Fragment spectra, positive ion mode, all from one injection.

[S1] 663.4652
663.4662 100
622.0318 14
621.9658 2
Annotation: Ion formula probably C33H68NaO11+. This ion alone may not settle the call. RT = 8.1 min

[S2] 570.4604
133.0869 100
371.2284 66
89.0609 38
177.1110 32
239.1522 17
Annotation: Ion formula probably C29H64NO9+. This scan alone may not settle the call. RT = 8.1 min

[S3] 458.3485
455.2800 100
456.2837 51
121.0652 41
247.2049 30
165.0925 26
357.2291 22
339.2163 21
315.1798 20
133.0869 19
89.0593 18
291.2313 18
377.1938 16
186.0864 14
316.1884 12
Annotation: Ion formula C25H48NO6+; adduct and structure open. This scan alone may not settle the call. Much of the strong signal is not assigned to this ion. RT = 7.7 min

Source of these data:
Acquired on: maXis
Method: C18 RP-UHPLC, positive, maXis Impact
Run type: blank
Dataset: GFOP - Food - Plate7 cheese
